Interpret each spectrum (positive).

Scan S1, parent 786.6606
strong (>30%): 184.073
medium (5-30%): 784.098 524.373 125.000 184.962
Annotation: Likely the lipid SM 40:2;O2 (C45H89N2O6P, [M+H]+). What was isolated is the M+1 isotope of that ion. tR 419 s.

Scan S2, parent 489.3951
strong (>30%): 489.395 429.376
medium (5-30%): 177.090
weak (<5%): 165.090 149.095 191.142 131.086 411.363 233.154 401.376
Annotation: Ion formula probably C31H53O4+. A better scan would help confirm this. tR 356 s.

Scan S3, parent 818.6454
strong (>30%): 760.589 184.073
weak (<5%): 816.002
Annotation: Ion formula probably C47H90NNaO6P+. This ion alone may not settle the call. tR 397 s.

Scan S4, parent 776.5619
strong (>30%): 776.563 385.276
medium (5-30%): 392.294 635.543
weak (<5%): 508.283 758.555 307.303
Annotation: Precursor loses C2H8NO4P to 635.543. Fragments: 758.555 C45H77NO6P+, 635.543 C43H71O3+, 508.283 C27H43NO6P+, 385.276 C25H37O3+. A weak lead: PE O-40:7, C45H78NO7P, [M+H]+. tR 434 s.

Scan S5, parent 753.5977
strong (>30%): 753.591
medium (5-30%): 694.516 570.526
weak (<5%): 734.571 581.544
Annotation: Likely formula C41H83N2O6P ([M+Na]+, ion C41H83N2NaO6P+). Class: Sphingolipids. tR 394 s.

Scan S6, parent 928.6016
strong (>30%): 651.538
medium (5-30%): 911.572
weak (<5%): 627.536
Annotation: Precursor loses NH3 to 911.572. A weak lead: PI 40:6, C49H83O13P, [M+NH4]+. tR 360 s.

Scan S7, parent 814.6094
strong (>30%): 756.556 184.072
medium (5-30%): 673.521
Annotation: Ion formula probably C47H86NNaO6P+. This ion alone may not settle the call. tR 363 s.

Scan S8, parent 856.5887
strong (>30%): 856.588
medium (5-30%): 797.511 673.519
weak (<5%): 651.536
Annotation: Precursor loses C3H9N to 797.511. Likely formula C48H84NO8P ([M+Na]+, ion C48H84NNaO8P+). Class: Glycerophospholipids. tR 408 s.

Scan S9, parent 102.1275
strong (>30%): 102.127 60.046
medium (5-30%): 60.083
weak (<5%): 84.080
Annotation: Ion formula probably C6H16N+. tR 456 s.

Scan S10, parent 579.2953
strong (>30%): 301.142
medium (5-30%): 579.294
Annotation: Ion formula probably C32H44NaO8+. A better scan would help confirm this. tR 454 s.

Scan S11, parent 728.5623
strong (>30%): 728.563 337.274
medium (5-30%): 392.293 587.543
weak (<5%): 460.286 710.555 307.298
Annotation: Precursor loses C2H8NO4P to 587.543. Main product ions: 587.543 C39H71O3+, 460.286 C23H43NO6P+, 337.274 C21H37O3+. A weak lead: PE O-36:3, C41H78NO7P, [M+H]+. tR 441 s.

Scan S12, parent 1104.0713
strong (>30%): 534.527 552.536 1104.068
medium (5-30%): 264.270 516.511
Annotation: Fragments: 516.511 C35H66NO+, 264.270 C18H34N+. Ion formula probably C70H139N2O6+. Much of the strong signal is not assigned to this ion. tR 435 s.

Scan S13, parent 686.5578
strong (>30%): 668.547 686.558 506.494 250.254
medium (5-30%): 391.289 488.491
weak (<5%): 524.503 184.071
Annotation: Precursor loses H2O to 668.547, C6H12O6 to 506.494. A weak lead: HexCer 33:1;O2, C39H75NO8, [M+H]+. tR 353 s.

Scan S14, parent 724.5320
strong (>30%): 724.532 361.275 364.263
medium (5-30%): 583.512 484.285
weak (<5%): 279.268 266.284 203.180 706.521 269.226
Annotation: Precursor loses C2H8NO4P to 583.512. Fragments: 583.512 C39H67O3+, 484.285 C25H43NO6P+, 361.275 C23H37O3+, 279.268 C19H35O+. A weak lead: PE O-36:5, C41H74NO7P, [M+H]+. tR 403 s.

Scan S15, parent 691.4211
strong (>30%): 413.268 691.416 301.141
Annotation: Ion formula probably C40H60NaO8+. A better scan would help confirm this. tR 454 s.

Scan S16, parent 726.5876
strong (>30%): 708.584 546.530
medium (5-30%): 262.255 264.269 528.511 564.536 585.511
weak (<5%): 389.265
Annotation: Ion formula probably C42H80NO8+. A better scan would help confirm this. tR 383 s.

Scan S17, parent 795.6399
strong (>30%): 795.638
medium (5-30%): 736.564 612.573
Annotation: Precursor loses C3H9N to 736.564. Likely formula C44H89N2O6P ([M+Na]+, ion C44H89N2NaO6P+). Class: Sphingolipids. tR 449 s.

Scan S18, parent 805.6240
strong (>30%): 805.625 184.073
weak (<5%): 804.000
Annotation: Likely formula C47H85N2O6P ([M+H]+, ion C47H86N2O6P+). Class: Sphingolipids. tR 366 s.

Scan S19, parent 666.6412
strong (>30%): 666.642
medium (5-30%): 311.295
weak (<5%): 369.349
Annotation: Ion formula probably C42H84NO4+. tR 452 s.
Chance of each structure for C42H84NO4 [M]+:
  dimethylbis[2-(octadecanoyloxy)ethyl]azanium, CCCCCCCCCCCCCCCCCC(=O)OCC[N+](C)(C)CCOC(=O)CCCCCCCCCCCCCCCCC, p=22%
  other, p=78%

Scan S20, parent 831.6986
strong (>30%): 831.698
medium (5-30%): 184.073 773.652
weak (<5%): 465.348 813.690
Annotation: A weak lead: SM 42:1;O3, C47H95N2O7P, [M+H]+. A better scan would help confirm this. tR 450 s.

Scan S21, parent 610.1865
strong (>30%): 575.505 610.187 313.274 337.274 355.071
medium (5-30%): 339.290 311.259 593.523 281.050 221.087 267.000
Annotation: Reads as siloxane background ion. A better scan would help confirm this. tR 456 s.

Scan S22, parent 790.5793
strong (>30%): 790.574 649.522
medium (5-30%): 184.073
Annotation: Fragment formulas: 649.522 C43H69O4+, 184.073 C5H15NO4P+. Likely the lipid PC O-38:7 (C46H80NO7P, [M+H]+). tR 387 s.

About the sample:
Organism or sample type: Mus musculus
Study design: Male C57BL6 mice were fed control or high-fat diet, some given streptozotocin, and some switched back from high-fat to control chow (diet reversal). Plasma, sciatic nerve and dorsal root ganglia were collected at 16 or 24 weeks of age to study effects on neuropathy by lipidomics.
Time: 24 weeks of age
Material: plasma
Treatment: high-fat diet
Strain: C57BL/6
Dataset: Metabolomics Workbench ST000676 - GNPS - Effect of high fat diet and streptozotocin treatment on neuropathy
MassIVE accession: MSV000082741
